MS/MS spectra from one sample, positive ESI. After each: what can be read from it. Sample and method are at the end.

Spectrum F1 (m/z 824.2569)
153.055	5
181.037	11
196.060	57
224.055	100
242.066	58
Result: Likely formula C16H21NO11 ([2M+NH4]+, ion C32H46N3O22+). Class: Organooxygen compounds. Another ion of the same compound would help confirm this. Retention time: 2.1 min.
Fragment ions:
242.066 C10H12NO6+
224.055 C10H10NO5+
196.060 C9H10NO4+
181.037 C8H7NO4+•
153.055 C8H9O3+

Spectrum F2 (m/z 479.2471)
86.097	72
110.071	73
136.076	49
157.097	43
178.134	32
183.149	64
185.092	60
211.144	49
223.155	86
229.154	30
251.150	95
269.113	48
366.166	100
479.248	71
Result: Likely formula C23H34N4O7 ([M+H]+, ion C23H35N4O7+). Class: Polypeptides. A better scan would help confirm this. Retention time: 2.1 min.
Fragment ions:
479.248 precursor
366.166 C17H24N3O6+ (loss of C6H11NO)
269.113 C12H17N2O5+
251.150 C12H19N4O2+
229.154 C11H21N2O3+
223.155 C11H19N4O+
211.144 C11H19N2O2+
185.092 C8H13N2O3+
183.149 C10H19N2O+
178.134 C10H16N3+
157.097 C7H13N2O2+
136.076 C8H10NO+
110.071 C5H8N3+
86.097 C5H12N+

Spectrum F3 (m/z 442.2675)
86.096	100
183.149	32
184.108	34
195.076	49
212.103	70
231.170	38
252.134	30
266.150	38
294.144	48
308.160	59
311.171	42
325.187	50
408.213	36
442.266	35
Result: Tentative composition C20H36N5O6+. Another ion of the same compound would help confirm this. Retention time: 2.0 min.
Fragment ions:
442.266 precursor
325.187 C15H25N4O4+ (loss of C5H11NO2)
311.171 C14H23N4O4+ (loss of C6H13NO2)
308.160 C15H22N3O4+ (loss of C5H14N2O2)
294.144 C14H20N3O4+ (loss of C6H16N2O2)
266.150 C13H20N3O3+ (loss of C7H16N2O3)
252.134 C12H18N3O3+ (loss of C8H18N2O3)
231.170 C11H23N2O3+
212.103 C9H14N3O3+
195.076 C9H11N2O3+
184.108 C8H14N3O2+
183.149 C10H19N2O+
86.096 C5H12N+

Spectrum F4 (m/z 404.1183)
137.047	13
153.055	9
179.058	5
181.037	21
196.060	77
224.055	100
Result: [M+H]+ of C16H21NO11; a weak lead is COc1ccc2c(c1OC)OC(OC1OC(CO)C(O)C(O)C1O)C(=O)N2O or something close to it. Class: Organooxygen compounds. Retention time: 2.1 min.
Ranked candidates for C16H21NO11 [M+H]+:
COc1ccc2c(c1OC)OC(OC1OC(CO)C(O)C(O)C1O)C(=O)N2O, p=0.58
COc1cc2c(cc1OC)N(O)C(=O)C(OC1OC(CO)C(O)C(O)C1O)O2 (in silico), p=0.03
something else, p=0.39
Fragment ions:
224.055 C10H10NO5+ (loss of C6H12O6)
196.060 C9H10NO4+
181.037 C8H7NO4+•
153.055 C8H9O3+
137.047 C7H7NO2+•

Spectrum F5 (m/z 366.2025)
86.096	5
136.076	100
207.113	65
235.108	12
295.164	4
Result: [M+H]+ of C18H27N3O5; a weak lead is Ala-Tyr-Leu, CC(C)CC(NC(=O)C(Cc1ccc(O)cc1)NC(=O)C(C)N)C(=O)O or something close to it. Retention time: 2.1 min.
Fragment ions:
295.164 C15H23N2O4+ (loss of C3H5NO)
235.108 C12H15N2O3+ (loss of C6H13NO2)
207.113 C11H15N2O2+ (loss of C7H13NO3)
136.076 C8H10NO+
86.096 C5H12N+

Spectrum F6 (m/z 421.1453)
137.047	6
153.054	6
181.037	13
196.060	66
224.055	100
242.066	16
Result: [M+NH4]+ of C16H21NO11; probably COc1ccc2c(c1OC)OC(OC1OC(CO)C(O)C(O)C1O)C(=O)N2O or a near isomer. Class: Organooxygen compounds. Retention time: 2.1 min.
Ranked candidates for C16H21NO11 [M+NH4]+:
COc1ccc2c(c1OC)OC(OC1OC(CO)C(O)C(O)C1O)C(=O)N2O, p=0.72
something else, p=0.28
Fragment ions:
242.066 C10H12NO6+ (loss of C6H13NO5)
224.055 C10H10NO5+ (loss of C6H15NO6)
196.060 C9H10NO4+
181.037 C8H7NO4+•
153.054 C8H9O3+

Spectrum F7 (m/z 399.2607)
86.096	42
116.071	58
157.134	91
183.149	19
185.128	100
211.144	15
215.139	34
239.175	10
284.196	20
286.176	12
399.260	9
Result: [M+H]+ of C19H34N4O5; a weak lead is CCC(C)C(N)C(=O)NC(C)C(=O)NC(C(=O)N1CCCC1C(=O)O)C(C)C or something close to it. Retention time: 2.1 min.
Fragment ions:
399.260 precursor
286.176 C13H24N3O4+ (loss of C6H11NO)
284.196 C14H26N3O3+ (loss of C5H9NO2)
239.175 C13H23N2O2+ (loss of C6H12N2O3)
215.139 C10H19N2O3+ (loss of C9H16N2O2)
211.144 C11H19N2O2+ (loss of C8H16N2O3)
185.128 C9H17N2O2+
183.149 C10H19N2O+
157.134 C8H17N2O+
116.071 C5H10NO2+
86.096 C5H12N+

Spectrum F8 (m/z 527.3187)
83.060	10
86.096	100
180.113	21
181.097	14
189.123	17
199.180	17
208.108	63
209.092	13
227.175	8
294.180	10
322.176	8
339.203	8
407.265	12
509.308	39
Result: Likely formula C24H42N6O7 ([M+H]+, ion C24H43N6O7+). Retention time: 2.1 min.
Fragment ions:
509.308 C24H41N6O6+ (loss of H2O)
407.265 C21H35N4O4+ (loss of C3H8N2O3)
339.203 C16H27N4O4+ (loss of C8H16N2O3)
322.176 C16H24N3O4+
294.180 C15H24N3O3+
227.175 C12H23N2O2+
209.092 C10H13N2O3+
208.108 C10H14N3O2+
199.180 C11H23N2O+
189.123 C8H17N2O3+
181.097 C9H13N2O2+
180.113 C9H14N3O+
86.096 C5H12N+
83.060 C4H7N2+

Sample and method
Organism: Zea mays
MS platform: Q-Exactive
Preparation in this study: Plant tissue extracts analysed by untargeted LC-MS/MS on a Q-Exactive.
Sample metadata: material: seed; time: time point T2; treatment: uninoculated control
Study: Corn Time Laps II
